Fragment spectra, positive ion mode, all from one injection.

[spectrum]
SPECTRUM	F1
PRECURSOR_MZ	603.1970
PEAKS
124.0857   20 (C6H10N3+)
145.0486   12 (C6H9O4+)
156.0101   10
186.0301   11
198.0221   9 (C8H8NO3S+)
204.0437   37
238.1102   7 (C9H20NO4S+)
270.0942   7 (C16H16NOS+)
279.0903   35 (C12H15N4O2S+)
286.0901   10 (C10H14N4O6+•)
318.0646   22
321.1015   42
322.1054   9
336.0769   12 (C15H16N2O5S+•)
441.1443   100
442.1461   25
443.1484   8
603.1969   94 (C24H35N4O12S+ precursor)
Call: Tentatively Cc1cc(C)nc(NS(=O)(=O)c2ccc(NC3OC(CO)C(OC4OC(CO)C(O)C(O)C4O)C(O)C3O)cc2)n1 or a related isomer (C24H34N4O12S, [M+H]+). Likely class: Benzene and substituted derivatives. Observed at 1.2 min.
Candidates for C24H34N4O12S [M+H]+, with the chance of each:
- Cc1cc(C)nc(NS(=O)(=O)c2ccc(NC3OC(CO)C(OC4OC(CO)C(O)C(O)C4O)C(O)C3O)cc2)n1 (0.62)
- other (0.38)

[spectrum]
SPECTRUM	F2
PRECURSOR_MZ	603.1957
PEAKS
108.0453   5
124.0876   17 (C6H10N3+)
145.0479   6
156.0130   8 (C2H6NO7+)
186.0315   8 (C11H6O3+•)
198.0219   15 (C8H8NO3S+)
204.0432   24
238.1088   6
279.0909   43
280.0941   7
286.0938   4
318.0640   22 (C12H16NO7S+)
319.0680   4
321.1026   39
322.1062   8
441.1453   73 (C14H25N4O12+)
442.1448   16 (C18H24N3O10+)
603.1979   100 (C24H35N4O12S+ precursor)
Call: Tentatively Cc1cc(C)nc(NS(=O)(=O)c2ccc(NC3OC(CO)C(OC4OC(CO)C(O)C(O)C4O)C(O)C3O)cc2)n1 or a related isomer (C24H34N4O12S, [M+H]+). Likely class: Benzene and substituted derivatives. Observed at 0.9 min.
Candidates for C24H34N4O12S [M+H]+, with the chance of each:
- Cc1cc(C)nc(NS(=O)(=O)c2ccc(NC3OC(CO)C(OC4OC(CO)C(O)C(O)C4O)C(O)C3O)cc2)n1 (0.63)
- other (0.37)

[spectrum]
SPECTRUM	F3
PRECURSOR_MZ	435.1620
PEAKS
147.0455   4
257.0315   2
271.1145   20 (C11H20NaO6+)
303.0447   3
435.1621   100 (C20H28NaO9+ precursor)
Call: Tentatively CC(CC(C)OC1OC(CO)C(O)C(O)C1O)OC(=O)C=Cc1ccc(O)cc1 or a related isomer (C20H28O9, [M+Na]+). Likely class: Fatty Acyls. Observed at 4.3 min.
Candidates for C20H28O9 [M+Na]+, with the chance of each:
- CC(CC(C)OC1OC(CO)C(O)C(O)C1O)OC(=O)C=Cc1ccc(O)cc1 (0.63)
- other (0.37)

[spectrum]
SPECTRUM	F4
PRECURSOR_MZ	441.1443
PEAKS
92.0507   4
108.0445   21 (C6H6NO+)
122.0597   14 (C7H8NO+)
124.0388   8 (C6H6NO2+)
124.0867   30 (C6H10N3+)
153.0423   15 (C7H7NO3+•)
156.0121   22
186.0327   22
204.0429   44 (C6H10N3O3S+)
205.0455   9
270.0986   5
276.9987   5 (C7H7N3O7S+•)
279.0890   13 (C11H19O6S+)
286.0925   20 (C12H16NO7+)
318.0643   17 (C12H16NO7S+)
319.0658   5
321.1005   8
441.1451   100 (C18H25N4O7S+ precursor)
Call: Tentatively Cc1cc(C)nc(NS(=O)(=O)c2ccc(NC3OC(CO)C(O)C(O)C3O)cc2)n1 (C18H24N4O7S, [M+H]+). Likely class: Benzene and substituted derivatives. Observed at 0.9 min.
Candidates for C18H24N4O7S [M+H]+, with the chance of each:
- Cc1cc(C)nc(NS(=O)(=O)c2ccc(NC3OC(CO)C(O)C(O)C3O)cc2)n1 (0.62)
- other (0.38)

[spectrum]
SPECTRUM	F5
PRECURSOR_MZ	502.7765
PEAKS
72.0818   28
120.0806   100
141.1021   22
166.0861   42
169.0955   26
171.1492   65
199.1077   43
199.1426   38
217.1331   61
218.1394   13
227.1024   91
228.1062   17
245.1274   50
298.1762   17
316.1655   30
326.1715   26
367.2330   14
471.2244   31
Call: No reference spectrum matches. Formula: undetermined. Small ions: 171.1492 C9H19N2O+, 166.0861 C9H12NO2+, 141.1021 C7H13N2O+, 120.0806 C8H10N+. Often a marker: 120.0806 (phenylalanine immonium); isomers are possible. Observed at 4.7 min.

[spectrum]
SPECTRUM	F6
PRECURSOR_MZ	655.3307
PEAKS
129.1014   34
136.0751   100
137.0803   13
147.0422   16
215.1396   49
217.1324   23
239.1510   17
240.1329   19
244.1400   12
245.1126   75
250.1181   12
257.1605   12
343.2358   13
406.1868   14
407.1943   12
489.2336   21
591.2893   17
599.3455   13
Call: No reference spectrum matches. Formula: undetermined. Small ions: 136.0751 C8H10NO+. Often a marker: 136.0751 (tyrosine immonium); isomers are possible. Observed at 3.7 min.

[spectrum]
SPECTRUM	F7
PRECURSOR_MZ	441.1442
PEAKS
91.0391   6 (C3H7O3+)
108.0442   50 (C6H6NO+)
122.0603   14 (C7H8NO+)
124.0395   16 (C6H6NO2+)
124.0866   55 (C6H10N3+)
145.0489   6 (C6H9O4+)
153.0420   17 (C7H7NO3+•)
156.0108   34 (C6H6NO2S+)
186.0329   38
204.0439   84
205.0458   8
238.1076   6 (C12H16NO4+)
270.0968   11 (C12H16NO6+)
279.0913   20 (C12H15N4O2S+)
286.0920   37 (C12H16NO7+)
318.0639   24 (C12H16NO7S+)
321.1018   11 (C14H17N4O3S+)
441.1443   100 (C18H25N4O7S+ precursor)
Call: Tentatively Cc1cc(C)nc(NS(=O)(=O)c2ccc(NC3OC(CO)C(O)C(O)C3O)cc2)n1 (C18H24N4O7S, [M+H]+). Likely class: Benzene and substituted derivatives. Observed at 1.0 min.
Candidates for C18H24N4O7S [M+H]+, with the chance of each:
- Cc1cc(C)nc(NS(=O)(=O)c2ccc(NC3OC(CO)C(O)C(O)C3O)cc2)n1 (0.63)
- other (0.37)

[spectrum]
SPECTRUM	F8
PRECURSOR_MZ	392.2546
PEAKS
86.0973   14
120.0803   100 (C8H10N+)
121.0831   10
233.1655   13
245.1879   3
Call: Tentatively Phe-Ile-Leu, CCC(C)C(NC(=O)C(N)Cc1ccccc1)C(=O)NC(CC(C)C)C(=O)O or a related isomer (C21H33N3O4, [M+H]+). Likely class: Polypeptides. Observed at 4.3 min.

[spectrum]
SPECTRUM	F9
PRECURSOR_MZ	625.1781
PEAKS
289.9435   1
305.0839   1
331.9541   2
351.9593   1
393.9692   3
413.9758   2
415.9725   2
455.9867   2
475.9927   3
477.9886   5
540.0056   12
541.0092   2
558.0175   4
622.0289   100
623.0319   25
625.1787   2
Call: Composition C28H33O16+; not identified further. Some main peaks are unassigned, so the spectrum may be mixed. Observed at 0.9 min.

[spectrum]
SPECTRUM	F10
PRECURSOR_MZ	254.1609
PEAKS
70.0657   2
98.0605   7 (C5H8NO+)
122.0955   2
125.0705   18 (C6H9N2O+)
126.0750   1
154.0734   2
166.1327   1
167.1177   26 (C9H15N2O+ loss of C2H5N3O)
168.1221   2
194.1287   3
195.1123   100 (C10H15N2O2+ loss of CH5N3)
196.1155   9
237.1366   1
254.1606   10 (C11H20N5O2+ precursor)
Call: Tentatively Verpacamide A, NC(N)=NCCCC1NC(=O)C2CCCN2C1=O or a related isomer (C11H19N5O2, [M+H]+). Likely class: Carboxylic acids and derivatives. Observed at 0.4 min.
Candidates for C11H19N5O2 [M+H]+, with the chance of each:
- Verpacamide A, NC(N)=NCCCC1NC(=O)C2CCCN2C1=O (0.68)
- other (0.32)

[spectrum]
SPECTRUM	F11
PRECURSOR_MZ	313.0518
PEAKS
90.0342   10 (C6H4N+)
95.0608   8 (C5H7N2+)
112.9799   7 (C3HN2OS+)
122.0717   18 (C6H8N3+)
123.0784   9
124.0869   75 (C6H10N3+)
125.0895   8
126.0113   17 (C4H4N3S+)
127.0173   10
142.0049   100 (C6H5ClNO+)
144.0034   27
186.0330   54 (C6H8N3O2S+)
189.9709   44 (C4H3ClN4OS+•)
191.9694   11
204.0441   93 (C11H9ClN2+•)
211.0971   23 (C12H11N4+)
247.0751   8
313.0540   25 (C12H14ClN4O2S+ precursor)
Call: Tentatively Cc1cc(C)nc(NS(=O)(=O)c2ccc(N)c(Cl)c2)n1 (C12H13ClN4O2S, [M+H]+). Likely class: Benzene and substituted derivatives. Observed at 4.2 min.
Candidates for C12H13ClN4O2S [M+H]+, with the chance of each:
- Cc1cc(C)nc(NS(=O)(=O)c2ccc(N)c(Cl)c2)n1 (0.65)
- Cc1cc(C)nc(NS(=O)(=O)c2ccc(N)cc2Cl)n1 (0.05)
- other (0.30)

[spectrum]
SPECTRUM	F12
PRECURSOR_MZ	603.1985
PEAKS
108.0430   11 (C4H4N4+•)
124.0879   26
156.0115   16 (C6H6NO2S+)
186.0309   10
198.0203   6
204.0442   29
238.1070   10 (C12H16NO4+)
270.0971   7 (C12H16NO6+)
279.0908   34 (C12H15N4O2S+)
286.0923   12 (C12H16NO7+)
318.0630   35
321.1015   51
322.1072   7
336.0729   13 (C10H16N4O7S+•)
441.1448   100 (C14H25N4O12+)
442.1474   23
443.1453   9 (C22H23N2O8+)
603.1965   67 (C24H35N4O12S+ precursor)
Call: Tentatively Cc1cc(C)nc(NS(=O)(=O)c2ccc(NC3OC(CO)C(OC4OC(CO)C(O)C(O)C4O)C(O)C3O)cc2)n1 or a related isomer (C24H34N4O12S, [M+H]+). Likely class: Benzene and substituted derivatives. Observed at 1.2 min.
Candidates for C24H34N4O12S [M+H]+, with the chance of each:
- Cc1cc(C)nc(NS(=O)(=O)c2ccc(NC3OC(CO)C(OC4OC(CO)C(O)C(O)C4O)C(O)C3O)cc2)n1 (0.63)
- other (0.37)

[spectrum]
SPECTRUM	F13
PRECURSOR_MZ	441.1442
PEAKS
92.0492   5 (C6H6N+)
108.0442   43 (C6H6NO+)
122.0599   13 (C7H8NO+)
124.0386   12 (C6H6NO2+)
124.0863   49 (C6H10N3+)
145.0492   7 (C6H9O4+)
153.0419   15 (C7H7NO3+•)
156.0116   30 (C6H6NO2S+)
186.0325   34
204.0434   76
205.0461   7
254.1013   6 (C12H16NO5+)
270.0970   8 (C12H16NO6+)
279.0905   17 (C12H15N4O2S+)
286.0918   33 (C12H16NO7+)
318.0645   23 (C12H16NO7S+)
321.1010   13 (C14H17N4O3S+)
441.1443   100 (C18H25N4O7S+ precursor)
Call: Tentatively Cc1cc(C)nc(NS(=O)(=O)c2ccc(NC3OC(CO)C(O)C(O)C3O)cc2)n1 (C18H24N4O7S, [M+H]+). Likely class: Benzene and substituted derivatives. Observed at 0.9 min.
Candidates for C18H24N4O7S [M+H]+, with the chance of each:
- Cc1cc(C)nc(NS(=O)(=O)c2ccc(NC3OC(CO)C(O)C(O)C3O)cc2)n1 (0.63)
- other (0.37)

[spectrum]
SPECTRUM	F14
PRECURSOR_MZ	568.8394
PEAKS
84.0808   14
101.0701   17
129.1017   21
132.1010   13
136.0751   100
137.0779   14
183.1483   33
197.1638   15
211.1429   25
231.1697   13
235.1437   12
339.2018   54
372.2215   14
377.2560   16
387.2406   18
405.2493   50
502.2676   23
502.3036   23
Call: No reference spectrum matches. Formula: undetermined. Small ions: 136.0751 C8H10NO+, 129.1017 C6H13N2O+, 84.0808 C5H10N+. Often a marker: 136.0751 (tyrosine immonium); isomers are possible. Observed at 4.4 min.

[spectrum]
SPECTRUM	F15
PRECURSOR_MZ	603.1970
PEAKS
108.0440   10 (C6H6NO+)
124.0866   33 (C6H10N3+)
127.0380   10 (C6H7O3+)
145.0523   12 (C9H7NO+•)
156.0098   14 (C4H4N4OS+•)
186.0312   19 (C11H6O3+•)
204.0439   38
238.1079   10 (C12H16NO4+)
270.0969   8 (C12H16NO6+)
279.0911   47
280.0955   11
286.0912   13 (C12H16NO7+)
318.0646   40
321.1011   58
322.0976   11
441.1448   97 (C14H25N4O12+)
442.1480   28
603.1954   100 (C24H35N4O12S+ precursor)
Call: Tentatively Cc1cc(C)nc(NS(=O)(=O)c2ccc(NC3OC(CO)C(OC4OC(CO)C(O)C(O)C4O)C(O)C3O)cc2)n1 or a related isomer (C24H34N4O12S, [M+H]+). Likely class: Benzene and substituted derivatives. Observed at 1.1 min.
Candidates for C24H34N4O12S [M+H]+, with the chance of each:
- Cc1cc(C)nc(NS(=O)(=O)c2ccc(NC3OC(CO)C(OC4OC(CO)C(O)C(O)C4O)C(O)C3O)cc2)n1 (0.63)
- other (0.37)

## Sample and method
Source given for the study: food metagenome
Instrument: maXis
Method: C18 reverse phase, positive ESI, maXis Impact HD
Food source: complex
Extract: ethanol-water (19:1)
Material: low-fat blueberry yogurt
Title: GFOP - Food - Italy - Italy plate2
Tags: food, Italy
